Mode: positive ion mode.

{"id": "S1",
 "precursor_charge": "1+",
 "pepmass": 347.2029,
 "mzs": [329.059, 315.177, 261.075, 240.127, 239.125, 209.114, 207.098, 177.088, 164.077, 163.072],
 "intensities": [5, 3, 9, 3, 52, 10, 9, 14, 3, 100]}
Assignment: [M+H]+ of C13H26N6O5; best candidate, uncertain: COCNc1nc(N(COC)COC)nc(N(COC)COC)n1. Likely class: Triazines. Estimated probability 0.69. Elutes at 226 s.
Assigned peaks: 177.088 C7H9N6+; 163.072 C6H7N6+
Possible structures for C13H26N6O5 [M+H]+ (probability): COCNc1nc(N(COC)COC)nc(N(COC)COC)n1 69%; not listed 31%

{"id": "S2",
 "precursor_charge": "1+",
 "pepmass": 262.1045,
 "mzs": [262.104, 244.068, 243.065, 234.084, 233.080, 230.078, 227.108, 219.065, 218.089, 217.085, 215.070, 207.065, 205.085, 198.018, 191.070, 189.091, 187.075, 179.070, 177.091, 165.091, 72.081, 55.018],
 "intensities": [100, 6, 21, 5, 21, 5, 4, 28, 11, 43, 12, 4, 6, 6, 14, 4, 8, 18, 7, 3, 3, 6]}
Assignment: Ion formula probably C12H17NNaO4+. This scan alone may not settle the call. Elutes at 224 s.

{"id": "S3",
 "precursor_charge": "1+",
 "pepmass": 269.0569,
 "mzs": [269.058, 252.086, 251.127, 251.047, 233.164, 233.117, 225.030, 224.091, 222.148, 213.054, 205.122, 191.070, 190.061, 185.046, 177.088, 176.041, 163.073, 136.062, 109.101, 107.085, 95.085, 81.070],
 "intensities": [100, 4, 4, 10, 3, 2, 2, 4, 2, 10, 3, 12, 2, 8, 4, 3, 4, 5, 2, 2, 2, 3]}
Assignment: Mass differences fit H2O to 251.047. Small ions: 136.062 C5H6N5+, 109.101 C8H13+, 107.085 C8H11+, 95.085 C7H11+, 81.070 C6H9+. Commonly read as 136.062 (protonated adenine), though other structures fit. Elutes at 223 s.

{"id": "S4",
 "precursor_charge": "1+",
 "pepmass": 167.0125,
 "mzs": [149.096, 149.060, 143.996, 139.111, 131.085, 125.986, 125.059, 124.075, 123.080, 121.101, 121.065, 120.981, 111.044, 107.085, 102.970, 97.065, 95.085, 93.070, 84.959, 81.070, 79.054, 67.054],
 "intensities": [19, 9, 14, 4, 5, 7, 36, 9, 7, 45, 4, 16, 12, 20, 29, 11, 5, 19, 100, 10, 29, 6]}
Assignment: Reads as inorganic or metal-containing ion. This scan alone may not settle the call. Estimated probability 0.78. Elutes at 224 s.

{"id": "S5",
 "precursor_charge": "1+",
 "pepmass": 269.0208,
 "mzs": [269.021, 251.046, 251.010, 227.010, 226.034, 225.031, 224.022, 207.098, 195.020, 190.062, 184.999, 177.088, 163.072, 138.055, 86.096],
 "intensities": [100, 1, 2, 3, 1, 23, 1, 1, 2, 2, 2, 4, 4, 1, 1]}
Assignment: Reads as metal adduct ion. Estimated probability 0.59. Elutes at 228 s.

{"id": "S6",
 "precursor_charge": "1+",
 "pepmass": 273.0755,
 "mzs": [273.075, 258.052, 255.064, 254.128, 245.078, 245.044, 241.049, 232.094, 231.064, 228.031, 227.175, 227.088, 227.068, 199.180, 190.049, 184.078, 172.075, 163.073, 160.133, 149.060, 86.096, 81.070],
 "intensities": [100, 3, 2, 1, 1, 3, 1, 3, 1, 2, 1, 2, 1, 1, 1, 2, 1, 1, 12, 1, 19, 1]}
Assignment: Mass differences fit C2H4 to 245.044. Small ions: 86.096 C5H12N+. Commonly read as 86.096 (leucine or isoleucine immonium), though other structures fit. Elutes at 229 s.

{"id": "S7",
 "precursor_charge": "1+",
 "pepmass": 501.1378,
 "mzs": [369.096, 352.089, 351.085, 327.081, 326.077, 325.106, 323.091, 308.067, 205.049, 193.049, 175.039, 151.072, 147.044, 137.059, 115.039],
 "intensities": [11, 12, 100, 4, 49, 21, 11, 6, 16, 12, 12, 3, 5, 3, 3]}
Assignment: Ion C25H25O11+, likely [M+H]+ of C25H24O11; structure open. Estimated probability 0.75. Elutes at 223 s.
Assigned peaks: 369.096 C20H17O7+; 351.085 C20H15O6+; 326.077 C18H14O6+•; 325.106 C19H17O5+; 323.091 C19H15O5+; 205.049 C11H9O4+; 193.049 C10H9O4+; 175.039 C10H7O3+; 147.044 C9H7O2+

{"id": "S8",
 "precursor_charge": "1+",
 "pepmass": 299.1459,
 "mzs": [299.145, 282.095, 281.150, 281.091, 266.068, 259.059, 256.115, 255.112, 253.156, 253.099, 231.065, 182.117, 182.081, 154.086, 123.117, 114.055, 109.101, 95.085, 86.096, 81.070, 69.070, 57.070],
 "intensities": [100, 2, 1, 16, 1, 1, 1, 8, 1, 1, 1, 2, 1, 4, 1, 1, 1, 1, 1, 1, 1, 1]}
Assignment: Ion formula probably C13H24NaO6+. Another ion of the same compound would help confirm this. Elutes at 227 s.

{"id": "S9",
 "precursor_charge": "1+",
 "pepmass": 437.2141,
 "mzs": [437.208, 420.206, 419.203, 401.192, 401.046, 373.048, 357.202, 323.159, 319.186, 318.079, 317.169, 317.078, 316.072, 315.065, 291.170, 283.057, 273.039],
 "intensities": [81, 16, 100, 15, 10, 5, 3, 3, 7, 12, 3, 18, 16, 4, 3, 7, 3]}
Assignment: Mass differences fit H2O to 419.203, 2 H2O to 401.192. Ranked ion formulas (unconfirmed): C21H34NaO8+ 0.17. Elutes at 233 s.

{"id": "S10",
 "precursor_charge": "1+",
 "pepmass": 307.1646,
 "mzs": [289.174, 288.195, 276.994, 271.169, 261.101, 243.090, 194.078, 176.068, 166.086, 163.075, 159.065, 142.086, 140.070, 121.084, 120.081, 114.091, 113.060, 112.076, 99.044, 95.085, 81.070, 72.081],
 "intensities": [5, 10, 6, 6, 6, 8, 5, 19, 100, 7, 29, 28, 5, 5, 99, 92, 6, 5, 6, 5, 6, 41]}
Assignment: [M+H]+ of C16H22N2O4; a weak lead is Acetyl-valyl-phenylalanine, CC(=O)NC(C(=O)NC(Cc1ccccc1)C(=O)O)C(C)C or something close to it. Likely class: Carboxylic acids and derivatives. Estimated probability 0.53. Elutes at 230 s.
Assigned peaks: 166.086 C9H12NO2+; 163.075 C10H11O2+; 159.065 C7H11O4+; 142.086 C7H12NO2+; 140.070 C7H10NO2+; 120.081 C8H10N+; 114.091 C6H12NO+; 113.060 C6H9O2+; 112.076 C6H10NO+; 99.044 C5H7O2+; 95.085 C7H11+; 81.070 C6H9+; 72.081 C4H10N+
Possible structures for C16H22N2O4 [M+H]+ (probability): Acetyl-valyl-phenylalanine, CC(=O)NC(C(=O)NC(Cc1ccccc1)C(=O)O)C(C)C 53%; not listed 47%

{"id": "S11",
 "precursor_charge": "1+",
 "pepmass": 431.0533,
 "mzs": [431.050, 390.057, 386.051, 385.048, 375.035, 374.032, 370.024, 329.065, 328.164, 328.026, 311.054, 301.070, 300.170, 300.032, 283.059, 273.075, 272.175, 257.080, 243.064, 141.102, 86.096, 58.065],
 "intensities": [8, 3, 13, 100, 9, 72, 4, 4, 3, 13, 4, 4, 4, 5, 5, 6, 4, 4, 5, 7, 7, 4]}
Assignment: Ion C19H15N2O8S+, likely [M+H]+ of C19H14N2O8S; structure open. Likely class: Carboxylic acids and derivatives. Estimated probability 0.75. Elutes at 230 s.
Assigned peaks: 431.050 C19H15N2O8S+ (precursor); 385.048 C18H13N2O6S+; 374.032 C17H12NO7S+; 329.065 C17H13O7+; 328.026 C16H10NO5S+; 311.054 C17H11O6+; 301.070 C16H13O6+; 300.032 C15H10NO4S+; 283.059 C16H11O5+; 273.075 C15H13O5+; 243.064 C14H11O4+

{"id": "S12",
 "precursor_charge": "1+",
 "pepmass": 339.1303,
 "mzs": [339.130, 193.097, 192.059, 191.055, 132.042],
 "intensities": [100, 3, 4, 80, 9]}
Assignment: Ion formula probably C17H20N2NaO4+. Another ion of the same compound would help confirm this. Estimated probability 0.80. Elutes at 232 s.
Assigned peaks: 339.130 C17H20N2NaO4+ (precursor); 191.055 C8H10NNaO3+•; 132.042 C6H7NNaO+

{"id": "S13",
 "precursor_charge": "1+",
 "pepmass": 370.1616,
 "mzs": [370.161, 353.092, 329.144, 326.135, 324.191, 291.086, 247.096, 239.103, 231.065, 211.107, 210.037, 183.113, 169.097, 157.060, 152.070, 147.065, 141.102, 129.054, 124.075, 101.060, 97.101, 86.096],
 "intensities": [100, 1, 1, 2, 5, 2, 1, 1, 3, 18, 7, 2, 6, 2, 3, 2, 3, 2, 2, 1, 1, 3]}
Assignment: Ion formula probably C19H25NNaO5+. This scan alone may not settle the call. Elutes at 232 s.

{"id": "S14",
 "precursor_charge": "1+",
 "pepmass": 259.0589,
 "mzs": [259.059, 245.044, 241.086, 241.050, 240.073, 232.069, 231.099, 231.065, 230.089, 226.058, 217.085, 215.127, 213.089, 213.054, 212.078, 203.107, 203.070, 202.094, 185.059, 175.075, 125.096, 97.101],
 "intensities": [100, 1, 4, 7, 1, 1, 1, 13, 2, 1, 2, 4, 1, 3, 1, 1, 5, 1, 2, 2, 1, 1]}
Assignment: Ion C14H11O5+, likely [M+H]+ of C14H10O5; structure open. This scan alone may not settle the call. Estimated probability 0.75. Elutes at 229 s.
Assigned peaks: 259.059 C14H11O5+ (precursor); 245.044 C13H9O5+; 241.050 C14H9O4+; 231.065 C13H11O4+; 213.054 C13H9O3+; 203.070 C12H11O3+; 185.059 C12H9O2+; 175.075 C11H11O2+
Possible structures for C14H10O5 [M+H]+ (probability): Cc1c2cc(O)c(=O)cc-2oc2cc(O)c(O)cc12 34%; 2,3,9-trihydroxy-8-methylbenzo[c]chromen-6-one, Cc1cc2c(=O)oc3cc(O)c(O)cc3c2cc1O 7%; not listed 59%

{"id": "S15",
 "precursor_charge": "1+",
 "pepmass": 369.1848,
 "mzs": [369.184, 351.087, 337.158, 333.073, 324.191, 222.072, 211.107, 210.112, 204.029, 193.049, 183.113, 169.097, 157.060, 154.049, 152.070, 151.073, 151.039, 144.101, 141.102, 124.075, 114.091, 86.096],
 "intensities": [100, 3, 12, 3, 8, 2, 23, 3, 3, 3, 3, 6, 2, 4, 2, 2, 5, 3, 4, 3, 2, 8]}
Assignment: Mass differences fit CH4O to 337.158. Small ions: 169.097 C8H13N2O2+, 157.060 C6H9N2O3+, 154.049 C7H8NO3+, 152.070 C8H10NO2+, 144.101 C7H14NO2+, 141.102 C7H13N2O+, 124.075 C7H10NO+, 114.091 C6H12NO+, 86.096 C5H12N+. Commonly read as 86.096 (leucine or isoleucine immonium), though other structures fit. Elutes at 227 s.

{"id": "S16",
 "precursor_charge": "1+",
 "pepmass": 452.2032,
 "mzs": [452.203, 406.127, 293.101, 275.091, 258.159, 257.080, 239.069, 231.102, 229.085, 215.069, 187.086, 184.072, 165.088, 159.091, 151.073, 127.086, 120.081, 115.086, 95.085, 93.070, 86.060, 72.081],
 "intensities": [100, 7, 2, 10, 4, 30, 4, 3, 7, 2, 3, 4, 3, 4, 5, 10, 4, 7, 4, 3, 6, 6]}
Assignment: Ion formula probably C24H31NNaO6+. This scan alone may not settle the call. Estimated probability 0.70. Elutes at 226 s.
Assigned peaks: 452.203 C24H31NNaO6+ (precursor); 293.101 C15H17O6+; 275.091 C15H15O5+; 258.159 C15H23NaO2+•; 257.080 C15H13O4+; 239.069 C15H11O3+; 231.102 C14H15O3+; 229.085 C14H13O3+; 215.069 C13H11O3+; 184.072 C10H11NNaO+; 165.088 C8H14NaO2+; 151.073 C7H12NaO2+; 120.081 C8H10N+; 95.085 C7H11+; 93.070 C7H9+; 86.060 C4H8NO+; 72.081 C4H10N+

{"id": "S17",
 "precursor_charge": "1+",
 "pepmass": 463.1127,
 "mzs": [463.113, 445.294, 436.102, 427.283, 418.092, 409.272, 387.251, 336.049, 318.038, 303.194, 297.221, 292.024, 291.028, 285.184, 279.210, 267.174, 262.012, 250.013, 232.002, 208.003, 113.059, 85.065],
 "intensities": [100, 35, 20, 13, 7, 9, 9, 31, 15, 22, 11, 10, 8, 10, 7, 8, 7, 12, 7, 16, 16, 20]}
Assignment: Mass differences fit HCN to 436.102, CH3NO to 418.092. Small ions: 113.059 C6H9O2+, 85.065 C5H9O+. Elutes at 222 s.

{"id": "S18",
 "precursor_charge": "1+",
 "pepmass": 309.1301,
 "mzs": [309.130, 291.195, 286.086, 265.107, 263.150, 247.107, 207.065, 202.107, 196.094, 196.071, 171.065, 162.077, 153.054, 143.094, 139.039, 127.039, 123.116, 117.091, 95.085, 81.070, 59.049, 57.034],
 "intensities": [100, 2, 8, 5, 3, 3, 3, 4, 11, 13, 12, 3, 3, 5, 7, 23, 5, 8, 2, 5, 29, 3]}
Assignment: Ion formula probably C14H22NaO6+. Another ion of the same compound would help confirm this. Estimated probability 0.59. Elutes at 222 s.
Assigned peaks: 309.130 C14H22NaO6+ (precursor); 207.065 C11H11O4+; 171.065 C8H11O4+; 153.054 C8H9O3+; 139.039 C7H7O3+; 127.039 C6H7O3+; 123.116 C9H15+; 117.091 C6H13O2+; 95.085 C7H11+; 81.070 C6H9+; 59.049 C3H7O+; 57.034 C3H5O+

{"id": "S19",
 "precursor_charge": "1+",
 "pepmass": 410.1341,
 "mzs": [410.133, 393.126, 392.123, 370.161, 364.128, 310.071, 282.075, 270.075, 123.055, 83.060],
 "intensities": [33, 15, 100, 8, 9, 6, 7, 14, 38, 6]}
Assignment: Mass differences fit H2O to 392.123. Ranked ion formulas (unconfirmed): C21H20N3O6+ 0.68; C19H22ClN5NaO2+ 0.09. Top candidate: [M+H]+ of C21H19N3O6. Under C21H20N3O6+: assigned ions: 392.123 C21H18N3O5+, 364.128 C20H18N3O4+, 310.071 C17H12NO5+, 282.075 C16H12NO4+, 270.075 C15H12NO4+, 123.055 C6H7N2O+, 83.060 C4H7N2+. Elutes at 229 s.

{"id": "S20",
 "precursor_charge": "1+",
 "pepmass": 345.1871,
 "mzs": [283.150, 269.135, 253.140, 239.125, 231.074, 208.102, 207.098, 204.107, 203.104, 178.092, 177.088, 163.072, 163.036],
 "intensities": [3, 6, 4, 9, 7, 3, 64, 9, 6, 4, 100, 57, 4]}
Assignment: Ion formula probably C15H30NaO7+. Another ion of the same compound would help confirm this. Estimated probability 0.61. Elutes at 231 s.
Assigned peaks: 269.135 C12H22NaO5+; 239.125 C11H20NaO4+

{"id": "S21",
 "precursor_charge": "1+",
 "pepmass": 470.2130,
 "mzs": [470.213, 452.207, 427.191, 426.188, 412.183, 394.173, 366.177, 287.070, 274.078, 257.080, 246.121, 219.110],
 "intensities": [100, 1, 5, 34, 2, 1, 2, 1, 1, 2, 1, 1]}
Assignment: Ion formula probably C24H33NNaO7+. This scan alone may not settle the call. Estimated probability 0.77. Elutes at 233 s.
Assigned peaks: 470.213 C24H33NNaO7+ (precursor); 426.188 C22H29NNaO6+; 257.080 C15H13O4+

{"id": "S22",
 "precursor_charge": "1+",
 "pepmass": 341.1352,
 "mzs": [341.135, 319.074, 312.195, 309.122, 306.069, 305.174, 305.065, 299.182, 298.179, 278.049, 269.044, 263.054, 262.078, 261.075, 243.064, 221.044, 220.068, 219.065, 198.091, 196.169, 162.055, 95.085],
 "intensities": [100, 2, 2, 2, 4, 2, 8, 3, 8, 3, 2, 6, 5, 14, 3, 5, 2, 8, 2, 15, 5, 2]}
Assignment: Small ions: 95.085 C7H11+. Elutes at 225 s.

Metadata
Species: Alternaria
Instrument: Q Exactive
Time: 3 weeks
Extract: ethyl acetate
Material: fungal culture extract
Method: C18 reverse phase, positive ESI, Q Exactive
Project: Chemical and Genetic Fungal Diversity
Tags: LCMS, ALTERNARIA
